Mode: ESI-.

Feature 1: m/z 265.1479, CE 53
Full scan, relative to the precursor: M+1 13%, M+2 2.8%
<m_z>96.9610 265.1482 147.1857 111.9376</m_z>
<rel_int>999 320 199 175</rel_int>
<assignment>"HO4S-" "precursor" "" ""</assignment>
-> Tentative composition C12H25O4S-. Confidence 0.52. It comes off at 32.9 min.
Possible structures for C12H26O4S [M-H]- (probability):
Dodecyl sulfate, CCCCCCCCCCCCOS(=O)(=O)O, p=0.30
not listed, p=0.70

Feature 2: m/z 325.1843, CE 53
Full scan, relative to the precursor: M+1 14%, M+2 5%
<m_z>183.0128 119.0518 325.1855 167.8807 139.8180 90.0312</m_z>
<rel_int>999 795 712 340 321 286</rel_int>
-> Tentative composition C18H29O3S-. This scan alone may not settle the call. It comes off at 32.2 min.

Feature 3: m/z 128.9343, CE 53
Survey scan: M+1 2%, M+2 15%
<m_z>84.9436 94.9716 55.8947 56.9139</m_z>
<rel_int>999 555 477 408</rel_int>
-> Likely inorganic or metal-containing ion. Confidence 0.65. It comes off at 32.4 min.

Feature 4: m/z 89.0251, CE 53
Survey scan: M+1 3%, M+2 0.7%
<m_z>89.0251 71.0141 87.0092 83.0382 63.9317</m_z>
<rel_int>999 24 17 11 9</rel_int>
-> Ion C3H5O3-, likely [M-H]- of C3H6O3; structure open. It comes off at 32.3 min.

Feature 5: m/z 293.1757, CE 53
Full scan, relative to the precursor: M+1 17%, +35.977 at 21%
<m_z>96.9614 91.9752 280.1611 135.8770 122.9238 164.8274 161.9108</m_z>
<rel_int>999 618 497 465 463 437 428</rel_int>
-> Tentative composition C17H25O4-. This scan alone may not settle the call. Some main peaks are unassigned, so the spectrum may be mixed. It comes off at 32.2 min.

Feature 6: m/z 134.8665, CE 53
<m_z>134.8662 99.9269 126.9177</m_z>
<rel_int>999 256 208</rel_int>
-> Likely inorganic or metal-containing ion. This scan alone may not settle the call. Confidence 0.73. It comes off at 32.1 min.

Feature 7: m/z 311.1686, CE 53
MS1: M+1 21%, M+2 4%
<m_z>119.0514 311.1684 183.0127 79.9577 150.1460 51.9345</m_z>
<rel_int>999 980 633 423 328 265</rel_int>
<assignment>"C8H7O-" "precursor" "C8H7O3S-" "" "" ""</assignment>
-> Ion C17H27O3S-, likely [M-H]- of C17H28O3S; structure open. Confidence 0.88. It comes off at 32.6 min.
Possible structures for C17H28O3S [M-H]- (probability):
4-undecan-3-ylbenzenesulfonic acid, CCCCCCCCC(CC)c1ccc(S(=O)(=O)O)cc1, p=0.12
C11-LAS, CCCCCCC(CCCC)c1ccc(S(=O)(=O)O)cc1, p=0.08
4-undecan-6-ylbenzenesulfonic acid, CCCCCC(CCCCC)c1ccc(S(=O)(=O)O)cc1, p=0.04
not listed, p=0.76

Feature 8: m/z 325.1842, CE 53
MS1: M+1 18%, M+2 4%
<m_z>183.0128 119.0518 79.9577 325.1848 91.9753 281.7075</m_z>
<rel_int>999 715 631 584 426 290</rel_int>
<assignment>"C8H7O3S-" "" "" "precursor" "" ""</assignment>
-> Ion C18H29O3S-, likely [M-H]- of C18H30O3S; structure open. Likely class: Benzene and substituted derivatives. This scan alone may not settle the call. Confidence 0.92. It comes off at 32.6 min.
Possible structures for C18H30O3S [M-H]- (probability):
4-dodecan-3-ylbenzenesulfonic acid, CCCCCCCCCC(CC)c1ccc(S(=O)(=O)O)cc1, p=0.12
2-dodecan-3-ylbenzenesulfonic acid, CCCCCCCCCC(CC)c1ccccc1S(=O)(=O)O, p=0.05
4-dodecan-2-ylbenzenesulfonic acid, CCCCCCCCCCC(C)c1ccc(S(=O)(=O)O)cc1, p=0.04
not listed, p=0.79

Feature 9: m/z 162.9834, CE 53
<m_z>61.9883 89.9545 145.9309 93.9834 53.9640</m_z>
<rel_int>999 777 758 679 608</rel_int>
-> Likely inorganic or metal-containing ion. Confidence 0.65. The spectrum may be mixed. It comes off at 32.3 min.

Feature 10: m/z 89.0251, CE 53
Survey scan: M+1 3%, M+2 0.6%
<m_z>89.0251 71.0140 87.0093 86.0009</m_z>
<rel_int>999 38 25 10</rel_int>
<assignment>"precursor" "C3H3O2- (loss of H2O)" "" ""</assignment>
-> Ion C3H5O3-, likely [M-H]- of C3H6O3; structure open. Confidence 0.77. It comes off at 32.7 min.

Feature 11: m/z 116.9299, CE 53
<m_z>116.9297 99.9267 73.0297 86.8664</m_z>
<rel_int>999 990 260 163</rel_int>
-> Likely inorganic or metal-containing ion. This scan alone may not settle the call. Confidence 0.78. The spectrum may be mixed. It comes off at 32.5 min.

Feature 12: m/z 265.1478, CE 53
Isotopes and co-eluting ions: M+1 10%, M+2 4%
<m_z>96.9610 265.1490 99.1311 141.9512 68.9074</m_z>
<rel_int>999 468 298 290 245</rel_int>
<assignment>"HO4S-" "precursor" "" "" ""</assignment>
-> Ion C12H25O4S-, likely [M-H]- of C12H26O4S; structure open. Confidence 0.77. It comes off at 32.1 min.
Possible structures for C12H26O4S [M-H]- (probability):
Dodecyl sulfate, CCCCCCCCCCCCOS(=O)(=O)O, p=0.34
not listed, p=0.66

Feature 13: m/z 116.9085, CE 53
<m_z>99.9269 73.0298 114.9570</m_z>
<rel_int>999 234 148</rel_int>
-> Likely inorganic or metal-containing ion. Confidence 0.80. The spectrum may be mixed. It comes off at 32.8 min.

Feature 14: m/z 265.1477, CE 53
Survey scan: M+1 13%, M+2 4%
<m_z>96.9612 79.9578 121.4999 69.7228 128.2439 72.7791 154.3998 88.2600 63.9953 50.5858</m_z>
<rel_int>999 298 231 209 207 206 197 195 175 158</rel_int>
<assignment>"HO4S-" "" "" "" "" "" "" "" "C4O-•" ""</assignment>
-> Ion C12H25O4S-, likely [M-H]- of C12H26O4S; structure open. Likely class: Organic sulfuric acids and derivatives. Confidence 0.82. It comes off at 32.5 min.
Possible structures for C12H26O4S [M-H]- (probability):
Dodecyl sulfate, CCCCCCCCCCCCOS(=O)(=O)O, p=0.41
10-methylundecyl hydrogen sulfate, CC(C)CCCCCCCCCOS(=O)(=O)O, p=0.04
2-butyloctyl hydrogen sulfate, CCCCCCC(CCCC)COS(=O)(=O)O, p=0.03
not listed, p=0.52

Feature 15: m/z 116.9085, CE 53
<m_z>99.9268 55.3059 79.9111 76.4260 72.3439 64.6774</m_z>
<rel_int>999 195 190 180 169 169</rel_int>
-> Likely inorganic or metal-containing ion. This scan alone may not settle the call. Confidence 0.78. The spectrum may be mixed. It comes off at 32.3 min.

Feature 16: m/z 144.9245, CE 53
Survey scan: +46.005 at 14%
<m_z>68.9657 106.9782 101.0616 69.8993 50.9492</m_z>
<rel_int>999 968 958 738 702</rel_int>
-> Likely inorganic or metal-containing ion. Confidence 0.65. It comes off at 32.0 min.

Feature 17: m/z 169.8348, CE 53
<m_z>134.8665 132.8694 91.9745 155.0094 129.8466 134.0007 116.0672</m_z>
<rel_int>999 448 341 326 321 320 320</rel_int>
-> Likely inorganic or metal-containing ion. Confidence 0.65. It comes off at 31.9 min.

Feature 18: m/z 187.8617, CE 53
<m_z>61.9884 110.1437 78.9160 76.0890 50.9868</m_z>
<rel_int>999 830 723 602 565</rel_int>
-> Likely inorganic or metal-containing ion. This scan alone may not settle the call. Confidence 0.78. It comes off at 32.1 min.

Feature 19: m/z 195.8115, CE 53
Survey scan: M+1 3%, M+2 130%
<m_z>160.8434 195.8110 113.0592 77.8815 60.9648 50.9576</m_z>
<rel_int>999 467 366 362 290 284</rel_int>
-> Likely inorganic or metal-containing ion. Confidence 0.65. It comes off at 31.9 min.

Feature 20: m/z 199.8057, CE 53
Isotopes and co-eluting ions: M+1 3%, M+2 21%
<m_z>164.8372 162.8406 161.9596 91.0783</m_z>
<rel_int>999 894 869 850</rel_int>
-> Likely inorganic or metal-containing ion. Confidence 0.65. It comes off at 32.2 min.

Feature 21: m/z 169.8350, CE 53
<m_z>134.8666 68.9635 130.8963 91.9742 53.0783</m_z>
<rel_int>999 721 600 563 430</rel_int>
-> Likely inorganic or metal-containing ion. Confidence 0.65. It comes off at 32.8 min.

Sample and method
Organism: Rattus norvegicus
Mass spectrometer: Thermo Q Exactive Orbitrap
Treatment: fluoxetine
Health: control (group housed)
Time: 3 weeks treatment
Dose: 15 mg/kg/day
Material: serum
This injection: group: Control
Project: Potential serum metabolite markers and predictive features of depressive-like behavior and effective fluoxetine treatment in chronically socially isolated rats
